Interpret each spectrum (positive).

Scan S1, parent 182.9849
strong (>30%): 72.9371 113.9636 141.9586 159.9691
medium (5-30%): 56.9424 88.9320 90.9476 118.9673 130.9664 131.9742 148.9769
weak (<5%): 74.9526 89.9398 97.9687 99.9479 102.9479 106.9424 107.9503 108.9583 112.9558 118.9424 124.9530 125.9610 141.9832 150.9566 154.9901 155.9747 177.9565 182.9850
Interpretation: Likely inorganic or metal-containing ion. Estimated probability 0.80.

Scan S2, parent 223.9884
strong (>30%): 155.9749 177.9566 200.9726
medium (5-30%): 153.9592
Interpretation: Likely inorganic or metal-containing ion. Estimated probability 0.65.

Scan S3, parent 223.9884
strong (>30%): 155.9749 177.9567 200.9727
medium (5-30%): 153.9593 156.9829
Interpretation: Likely inorganic or metal-containing ion. Estimated probability 0.80.

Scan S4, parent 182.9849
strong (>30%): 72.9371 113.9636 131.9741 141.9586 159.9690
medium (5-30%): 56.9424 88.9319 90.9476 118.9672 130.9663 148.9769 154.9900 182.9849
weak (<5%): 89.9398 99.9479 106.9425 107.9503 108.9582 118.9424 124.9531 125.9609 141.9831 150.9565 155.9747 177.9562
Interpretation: Likely inorganic or metal-containing ion. Estimated probability 0.80.

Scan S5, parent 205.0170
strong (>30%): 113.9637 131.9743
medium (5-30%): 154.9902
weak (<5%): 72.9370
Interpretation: Likely inorganic or metal-containing ion. Estimated probability 0.80.

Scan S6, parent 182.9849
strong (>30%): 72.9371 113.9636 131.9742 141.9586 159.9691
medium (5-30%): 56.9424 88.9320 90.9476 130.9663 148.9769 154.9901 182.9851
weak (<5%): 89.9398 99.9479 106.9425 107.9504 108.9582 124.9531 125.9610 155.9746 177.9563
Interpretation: Likely inorganic or metal-containing ion. Estimated probability 0.80.

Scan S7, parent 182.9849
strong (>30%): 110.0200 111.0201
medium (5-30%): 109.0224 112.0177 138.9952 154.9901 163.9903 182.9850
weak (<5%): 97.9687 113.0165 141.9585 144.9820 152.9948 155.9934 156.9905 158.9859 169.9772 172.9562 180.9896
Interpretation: Likely inorganic or metal-containing ion. This scan alone may not settle the call. Estimated probability 0.78.

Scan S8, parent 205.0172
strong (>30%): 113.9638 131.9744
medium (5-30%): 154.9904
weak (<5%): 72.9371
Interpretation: Likely inorganic or metal-containing ion. Estimated probability 0.80.

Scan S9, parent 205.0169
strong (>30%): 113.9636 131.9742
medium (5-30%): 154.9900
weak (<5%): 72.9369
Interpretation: Likely inorganic or metal-containing ion. Estimated probability 0.80.

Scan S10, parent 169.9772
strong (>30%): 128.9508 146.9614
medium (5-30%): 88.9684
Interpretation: Likely inorganic or metal-containing ion. Estimated probability 0.80.

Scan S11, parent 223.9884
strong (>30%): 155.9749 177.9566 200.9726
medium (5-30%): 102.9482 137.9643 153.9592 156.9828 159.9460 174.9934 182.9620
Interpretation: Likely inorganic or metal-containing ion. Estimated probability 0.80.

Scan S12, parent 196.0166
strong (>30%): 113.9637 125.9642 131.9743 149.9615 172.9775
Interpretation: Likely inorganic or metal-containing ion. Estimated probability 0.80.

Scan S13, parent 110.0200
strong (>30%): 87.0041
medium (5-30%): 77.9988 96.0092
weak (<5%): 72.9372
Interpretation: Likely magnesium adduct ion: MgC2H4N3O+. This scan alone may not settle the call. Estimated probability 0.90.

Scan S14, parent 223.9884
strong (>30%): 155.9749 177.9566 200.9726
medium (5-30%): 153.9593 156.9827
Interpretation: Likely inorganic or metal-containing ion. Estimated probability 0.80.

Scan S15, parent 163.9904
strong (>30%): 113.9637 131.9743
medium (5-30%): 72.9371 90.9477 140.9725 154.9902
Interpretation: Likely inorganic or metal-containing ion. Estimated probability 0.80.

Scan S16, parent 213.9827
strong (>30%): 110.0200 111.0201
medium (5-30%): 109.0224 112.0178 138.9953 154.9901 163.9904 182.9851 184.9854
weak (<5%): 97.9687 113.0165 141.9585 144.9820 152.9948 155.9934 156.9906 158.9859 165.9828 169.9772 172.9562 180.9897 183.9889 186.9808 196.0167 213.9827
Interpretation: Likely inorganic or metal-containing ion. This scan alone may not settle the call. Estimated probability 0.78.
